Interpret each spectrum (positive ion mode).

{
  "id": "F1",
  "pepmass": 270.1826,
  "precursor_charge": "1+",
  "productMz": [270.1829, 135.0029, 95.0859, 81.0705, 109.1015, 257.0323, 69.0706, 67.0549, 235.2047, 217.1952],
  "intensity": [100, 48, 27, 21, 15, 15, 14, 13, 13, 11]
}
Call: The ion is C16H25NNaO+. This ion alone may not settle the call. Confidence 0.94. RT = 455 s Energy setting: 40.
Fragment ions: m/z 270.1829 C16H25NNaO+ (precursor); m/z 217.1952 C16H25+ (loss of NNaO); m/z 109.1015 C8H13+; m/z 95.0859 C7H11+; m/z 81.0705 C6H9+; m/z 69.0706 C5H9+; m/z 67.0549 C5H7+

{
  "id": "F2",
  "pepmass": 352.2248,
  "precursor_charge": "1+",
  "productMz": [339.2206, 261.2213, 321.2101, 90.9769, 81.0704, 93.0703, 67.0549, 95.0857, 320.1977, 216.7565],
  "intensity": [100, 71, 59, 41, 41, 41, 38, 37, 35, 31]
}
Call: By mass alone: 95.0857 C7H11+, 93.0703 C7H9+, 81.0704 C6H9+, 67.0549 C5H7+. The spectrum may be mixed. RT = 450 s Energy setting: 40.

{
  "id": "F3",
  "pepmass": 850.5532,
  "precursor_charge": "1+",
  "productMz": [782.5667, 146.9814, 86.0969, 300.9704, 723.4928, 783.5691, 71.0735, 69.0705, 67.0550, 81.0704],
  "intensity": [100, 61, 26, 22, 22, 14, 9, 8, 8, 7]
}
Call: By mass alone: 86.0969 C5H12N+, 81.0704 C6H9+, 69.0705 C5H9+, 67.0550 C5H7+. Possible markers: 86.0969 (leucine or isoleucine immonium). RT = 454 s Energy setting: 40.

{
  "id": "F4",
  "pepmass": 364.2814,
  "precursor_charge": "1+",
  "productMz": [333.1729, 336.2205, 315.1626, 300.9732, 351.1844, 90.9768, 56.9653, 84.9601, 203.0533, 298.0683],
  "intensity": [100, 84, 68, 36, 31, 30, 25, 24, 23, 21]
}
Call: Unknown. RT = 454 s Energy setting: 40.

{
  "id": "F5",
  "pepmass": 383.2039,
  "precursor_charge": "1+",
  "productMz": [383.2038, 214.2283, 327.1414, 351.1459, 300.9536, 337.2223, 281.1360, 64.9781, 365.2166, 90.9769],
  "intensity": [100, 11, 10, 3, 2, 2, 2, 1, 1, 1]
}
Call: Best ion formula, uncertain: C18H32NaO7+. RT = 448 s Energy setting: 40.

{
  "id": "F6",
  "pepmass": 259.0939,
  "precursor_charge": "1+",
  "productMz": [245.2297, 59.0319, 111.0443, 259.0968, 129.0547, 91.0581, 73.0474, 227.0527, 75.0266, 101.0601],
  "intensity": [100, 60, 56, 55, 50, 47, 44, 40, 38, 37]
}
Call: By mass alone: 111.0443 C6H7O2+, 101.0601 C5H9O2+. The spectrum may be mixed. RT = 453 s Energy setting: 40.

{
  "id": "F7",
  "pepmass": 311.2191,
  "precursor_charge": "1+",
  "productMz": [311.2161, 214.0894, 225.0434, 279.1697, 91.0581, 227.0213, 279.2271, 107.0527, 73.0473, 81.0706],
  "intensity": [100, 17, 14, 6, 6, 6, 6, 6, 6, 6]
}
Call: By mass alone: 81.0706 C6H9+. The spectrum may be mixed. RT = 448 s Energy setting: 40.

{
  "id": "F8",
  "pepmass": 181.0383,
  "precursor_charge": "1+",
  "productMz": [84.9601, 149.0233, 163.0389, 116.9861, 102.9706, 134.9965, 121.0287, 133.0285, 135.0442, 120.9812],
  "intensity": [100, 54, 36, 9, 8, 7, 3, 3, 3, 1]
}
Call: Probably not a sample metabolite as such: calcium adduct ion, CaC4H13O5+. Confidence 0.87. RT = 455 s Energy setting: 40.

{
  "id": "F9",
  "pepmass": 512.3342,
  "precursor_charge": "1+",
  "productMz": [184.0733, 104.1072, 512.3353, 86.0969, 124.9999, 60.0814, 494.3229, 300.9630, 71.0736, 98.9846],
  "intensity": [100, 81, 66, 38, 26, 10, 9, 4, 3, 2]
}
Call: Tentatively the lipid LPC 16:0;O (C24H50NO8P, [M+H]+). Confidence 0.98. RT = 452 s Energy setting: 40.
Fragment ions: m/z 512.3353 C24H51NO8P+ (precursor); m/z 494.3229 C24H49NO7P+ (loss of H2O); m/z 184.0733 C5H15NO4P+; m/z 124.9999 C2H6O4P+; m/z 104.1072 C5H14NO+; m/z 86.0969 C5H12N+; m/z 60.0814 C3H10N+

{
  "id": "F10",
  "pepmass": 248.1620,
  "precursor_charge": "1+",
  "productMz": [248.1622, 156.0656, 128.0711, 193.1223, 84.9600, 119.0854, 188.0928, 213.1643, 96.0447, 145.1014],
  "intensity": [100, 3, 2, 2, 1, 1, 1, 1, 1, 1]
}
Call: By mass alone: 128.0711 C6H10NO2+, 96.0447 C5H6NO+. RT = 451 s Energy setting: 40.

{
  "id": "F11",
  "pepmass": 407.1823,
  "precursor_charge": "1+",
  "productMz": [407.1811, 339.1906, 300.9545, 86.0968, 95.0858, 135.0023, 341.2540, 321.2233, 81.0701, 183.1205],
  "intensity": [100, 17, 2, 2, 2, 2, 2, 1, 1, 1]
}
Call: Tentative formulas, best first: C21H31N2O2S2+ 0.11. By mass alone: 95.0858 C7H11+, 86.0968 C5H12N+, 81.0701 C6H9+. RT = 451 s Energy setting: 40.

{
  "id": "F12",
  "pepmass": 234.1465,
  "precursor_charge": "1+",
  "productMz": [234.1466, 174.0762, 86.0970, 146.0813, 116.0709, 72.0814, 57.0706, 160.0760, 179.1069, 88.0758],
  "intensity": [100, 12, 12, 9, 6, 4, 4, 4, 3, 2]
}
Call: By mass alone: 146.0813 C6H12NO3+, 116.0709 C5H10NO2+, 88.0758 C4H10NO+, 86.0970 C5H12N+, 72.0814 C4H10N+, 57.0706 C4H9+. Possible markers: 86.0970 (leucine or isoleucine immonium). RT = 454 s Energy setting: 40.

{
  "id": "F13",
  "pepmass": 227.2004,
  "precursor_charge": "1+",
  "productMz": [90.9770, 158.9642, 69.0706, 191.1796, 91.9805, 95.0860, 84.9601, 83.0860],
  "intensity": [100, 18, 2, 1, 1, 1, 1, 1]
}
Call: Best ion formula, uncertain: C14H27O2+. A better scan would help confirm this. Much of the strong signal is not assigned to this ion. The spectrum may be mixed. RT = 449 s Energy setting: 40.

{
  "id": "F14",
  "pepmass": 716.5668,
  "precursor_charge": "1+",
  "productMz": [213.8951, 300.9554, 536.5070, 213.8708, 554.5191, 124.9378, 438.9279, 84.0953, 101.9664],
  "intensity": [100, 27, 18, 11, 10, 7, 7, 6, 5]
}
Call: Best ion formula, uncertain: C40H78NO9+. Much of the strong signal is not assigned to this ion. RT = 448 s Energy setting: 40.

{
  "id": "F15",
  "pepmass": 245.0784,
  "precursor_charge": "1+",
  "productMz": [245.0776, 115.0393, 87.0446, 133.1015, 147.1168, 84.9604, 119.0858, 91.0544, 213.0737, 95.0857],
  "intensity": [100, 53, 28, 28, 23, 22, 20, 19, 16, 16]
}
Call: Tentative formulas, best first: C12H14NaO4+ 0.11. By mass alone: 133.1015 C10H13+, 119.0858 C9H11+, 115.0393 C5H7O3+, 95.0857 C7H11+, 91.0544 C7H7+, 87.0446 C4H7O2+. Possible markers: 91.0544 (benzyl or tropylium). RT = 448 s Energy setting: 40.

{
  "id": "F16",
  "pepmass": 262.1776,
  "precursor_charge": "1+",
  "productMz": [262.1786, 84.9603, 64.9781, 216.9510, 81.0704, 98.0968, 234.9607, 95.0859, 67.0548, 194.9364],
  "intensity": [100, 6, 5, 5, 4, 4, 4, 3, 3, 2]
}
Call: By mass alone: 98.0968 C6H12N+, 95.0859 C7H11+, 81.0704 C6H9+, 67.0548 C5H7+. RT = 449 s Energy setting: 40.

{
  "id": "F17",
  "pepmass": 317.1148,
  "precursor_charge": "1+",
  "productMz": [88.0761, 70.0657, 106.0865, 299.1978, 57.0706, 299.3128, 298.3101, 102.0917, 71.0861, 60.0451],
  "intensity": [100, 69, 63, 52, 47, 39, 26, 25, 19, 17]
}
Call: Tentative formulas, best first: C16H17N2O5+ 0.08. By mass alone: 106.0865 C4H12NO2+, 102.0917 C5H12NO+, 88.0761 C4H10NO+, 71.0861 C5H11+, 70.0657 C4H8N+, 60.0451 C2H6NO+, 57.0706 C4H9+. Possible markers: 70.0657 (proline immonium). The spectrum may be mixed. RT = 448 s Energy setting: 40.

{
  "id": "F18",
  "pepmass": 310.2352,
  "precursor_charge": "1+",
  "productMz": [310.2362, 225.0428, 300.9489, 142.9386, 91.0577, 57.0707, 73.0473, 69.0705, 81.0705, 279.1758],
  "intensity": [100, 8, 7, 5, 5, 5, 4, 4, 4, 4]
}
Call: By mass alone: 81.0705 C6H9+, 69.0705 C5H9+, 57.0707 C4H9+. RT = 453 s Energy setting: 40.

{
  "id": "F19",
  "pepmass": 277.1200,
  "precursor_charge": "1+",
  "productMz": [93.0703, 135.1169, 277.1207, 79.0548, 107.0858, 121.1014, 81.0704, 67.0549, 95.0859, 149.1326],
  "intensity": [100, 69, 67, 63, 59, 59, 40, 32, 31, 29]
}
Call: Tentative formulas, best first: C12H22O5P+ 0.52. Top candidate: [M+H]+ of C12H21O5P. Assuming C12H22O5P+: assigned ions: 149.1326 C11H17+, 135.1169 C10H15+, 121.1014 C9H13+, 107.0858 C8H11+, 95.0859 C7H11+, 93.0703 C7H9+, 81.0704 C6H9+, 79.0548 C6H7+, 67.0549 C5H7+. The spectrum may be mixed. RT = 450 s Energy setting: 40.

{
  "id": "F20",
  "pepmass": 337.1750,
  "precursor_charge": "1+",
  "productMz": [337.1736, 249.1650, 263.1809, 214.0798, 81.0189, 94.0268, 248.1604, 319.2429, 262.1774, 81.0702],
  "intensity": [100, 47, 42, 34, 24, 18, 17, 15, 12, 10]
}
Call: By mass alone: 81.0702 C6H9+. The spectrum may be mixed. RT = 450 s Energy setting: 40.

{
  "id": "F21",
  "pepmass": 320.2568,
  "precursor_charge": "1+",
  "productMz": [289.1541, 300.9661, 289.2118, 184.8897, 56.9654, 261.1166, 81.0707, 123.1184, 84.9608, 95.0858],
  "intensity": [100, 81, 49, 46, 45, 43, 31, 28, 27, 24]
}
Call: By mass alone: 95.0858 C7H11+, 81.0707 C6H9+. RT = 448 s Energy setting: 40.

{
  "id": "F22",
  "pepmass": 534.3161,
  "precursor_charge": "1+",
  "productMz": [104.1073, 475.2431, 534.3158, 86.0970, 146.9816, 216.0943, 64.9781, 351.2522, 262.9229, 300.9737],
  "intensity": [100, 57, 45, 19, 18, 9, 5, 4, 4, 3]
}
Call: Tentatively the lipid LPC 16:0;O (C24H50NO8P, [M+Na]+). Confidence 0.94. RT = 452 s Energy setting: 40.
Fragment ions: m/z 534.3158 C24H50NNaO8P+ (precursor); m/z 475.2431 C21H41NaO8P+ (loss of C3H9N); m/z 146.9816 C2H5NaO4P+; m/z 104.1073 C5H14NO+; m/z 86.0970 C5H12N+

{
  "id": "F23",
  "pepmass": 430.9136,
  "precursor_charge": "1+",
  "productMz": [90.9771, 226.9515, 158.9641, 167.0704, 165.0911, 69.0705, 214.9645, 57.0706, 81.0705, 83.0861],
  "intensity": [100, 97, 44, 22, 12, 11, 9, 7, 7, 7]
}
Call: Reads as inorganic or metal-containing ion. Confidence 0.80. The spectrum may be mixed. RT = 454 s Energy setting: 40.

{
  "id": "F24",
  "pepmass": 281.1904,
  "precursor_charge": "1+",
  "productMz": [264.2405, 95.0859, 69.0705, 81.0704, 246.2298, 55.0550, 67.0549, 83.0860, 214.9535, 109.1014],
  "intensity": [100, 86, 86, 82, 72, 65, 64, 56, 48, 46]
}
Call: By mass alone: 109.1014 C8H13+, 95.0859 C7H11+, 83.0860 C6H11+, 81.0704 C6H9+, 69.0705 C5H9+, 67.0549 C5H7+, 55.0550 C4H7+. The spectrum may be mixed. RT = 453 s Energy setting: 40.

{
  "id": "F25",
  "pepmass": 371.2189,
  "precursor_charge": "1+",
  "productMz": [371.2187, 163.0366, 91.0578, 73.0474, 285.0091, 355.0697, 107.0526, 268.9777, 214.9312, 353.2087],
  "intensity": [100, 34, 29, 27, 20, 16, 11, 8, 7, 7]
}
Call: Reads as siloxane background ion. Confidence 0.95. RT = 450 s Energy setting: 40.

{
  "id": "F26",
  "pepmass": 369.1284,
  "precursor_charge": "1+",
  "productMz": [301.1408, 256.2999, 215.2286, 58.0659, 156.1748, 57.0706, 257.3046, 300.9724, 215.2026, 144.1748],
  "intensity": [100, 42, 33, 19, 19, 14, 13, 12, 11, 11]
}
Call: By mass alone: 156.1748 C10H22N+, 144.1748 C9H22N+, 58.0659 C3H8N+, 57.0706 C4H9+. The spectrum may be mixed. RT = 453 s Energy setting: 40.

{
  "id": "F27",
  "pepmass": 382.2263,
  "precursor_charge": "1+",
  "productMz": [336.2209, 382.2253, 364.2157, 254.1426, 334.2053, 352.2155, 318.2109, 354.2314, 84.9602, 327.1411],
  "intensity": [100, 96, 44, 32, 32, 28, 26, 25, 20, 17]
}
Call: Probably not a sample metabolite as such: calcium adduct ion, CaC16H39N2O3Cl+. Confidence 0.51. RT = 451 s Energy setting: 40.

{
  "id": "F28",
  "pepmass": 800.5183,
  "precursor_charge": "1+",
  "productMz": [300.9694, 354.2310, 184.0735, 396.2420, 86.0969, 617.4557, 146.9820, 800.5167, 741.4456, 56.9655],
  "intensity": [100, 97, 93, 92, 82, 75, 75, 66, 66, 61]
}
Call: Precursor loses C3H9N to 741.4456. By mass alone: 86.0969 C5H12N+. RT = 451 s Energy setting: 40.

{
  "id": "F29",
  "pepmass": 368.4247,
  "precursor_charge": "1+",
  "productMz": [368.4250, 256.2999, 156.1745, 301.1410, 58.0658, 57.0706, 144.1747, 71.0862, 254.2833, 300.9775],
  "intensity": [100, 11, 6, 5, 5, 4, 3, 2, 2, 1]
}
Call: [M]+ of C25H54N, probably methyltrioctylammonium, CCCCCCCC[N+](C)(CCCCCCCC)CCCCCCCC. Likely class: Organonitrogen compounds. Confidence 0.73. RT = 454 s Energy setting: 40.
Chance of each structure for C25H54N [M]+: methyltrioctylammonium, CCCCCCCC[N+](C)(CCCCCCCC)CCCCCCCC 0.73; other 0.27
Fragment ions: m/z 368.4250 C25H54N+ (precursor); m/z 256.2999 C17H38N+; m/z 156.1745 C10H22N+; m/z 144.1747 C9H22N+; m/z 71.0862 C5H11+ from *CCCCC; m/z 58.0658 C3H8N+; m/z 57.0706 C4H9+ from *CCCC

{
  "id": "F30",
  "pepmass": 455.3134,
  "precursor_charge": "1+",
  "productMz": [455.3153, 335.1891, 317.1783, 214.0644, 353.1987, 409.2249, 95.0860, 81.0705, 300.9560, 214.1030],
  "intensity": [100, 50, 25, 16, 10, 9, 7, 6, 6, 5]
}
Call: By mass alone: 95.0860 C7H11+, 81.0705 C6H9+. RT = 450 s Energy setting: 40.

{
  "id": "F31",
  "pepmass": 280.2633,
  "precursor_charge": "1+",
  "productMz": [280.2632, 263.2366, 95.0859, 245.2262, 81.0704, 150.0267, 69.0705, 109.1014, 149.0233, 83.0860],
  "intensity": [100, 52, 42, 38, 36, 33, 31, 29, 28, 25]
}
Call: The ion is C18H34NO+. Likely class: Fatty Acyls. Confidence 1.00. RT = 453 s Energy setting: 40.
Fragment ions: m/z 280.2632 C18H34NO+ (precursor); m/z 263.2366 C18H31O+ (loss of NH3); m/z 245.2262 C18H29+ (loss of H2O + NH3); m/z 109.1014 C8H13+; m/z 95.0859 C7H11+; m/z 83.0860 C6H11+; m/z 81.0704 C6H9+; m/z 69.0705 C5H9+

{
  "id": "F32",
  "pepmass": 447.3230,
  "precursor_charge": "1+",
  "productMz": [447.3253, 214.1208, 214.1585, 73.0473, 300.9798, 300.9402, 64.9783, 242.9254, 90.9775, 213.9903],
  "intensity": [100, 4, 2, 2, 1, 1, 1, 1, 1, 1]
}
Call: Best ion formula, uncertain: C29H44NaO2+. This ion alone may not settle the call. RT = 455 s Energy setting: 40.

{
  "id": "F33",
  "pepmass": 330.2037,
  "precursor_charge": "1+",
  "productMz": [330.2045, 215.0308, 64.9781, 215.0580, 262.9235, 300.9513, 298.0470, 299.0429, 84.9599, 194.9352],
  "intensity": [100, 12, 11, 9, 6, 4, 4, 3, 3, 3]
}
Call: The ion is C18H29NNaO3+. This ion alone may not settle the call. RT = 455 s Energy setting: 40.

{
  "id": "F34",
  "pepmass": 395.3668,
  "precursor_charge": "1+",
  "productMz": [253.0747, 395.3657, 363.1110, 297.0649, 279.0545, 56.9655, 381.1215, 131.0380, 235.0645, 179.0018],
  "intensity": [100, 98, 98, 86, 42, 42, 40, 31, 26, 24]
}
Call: Unknown. The spectrum may be mixed. RT = 451 s Energy setting: 40.

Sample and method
Organism: Triticum aestivum
Mass spectrometer: Thermo Q Exactive HF-X Orbitrap
Sample metadata: extract: 80% methanol; strain: Zhengmai 7698; method: positive polarity, C18; material: grain; cultivar: ZM7698; chromatography: Reversed phase; Thermo Hypersil GOLD C18 (100 x 2.1mm, 1.9um)
Study: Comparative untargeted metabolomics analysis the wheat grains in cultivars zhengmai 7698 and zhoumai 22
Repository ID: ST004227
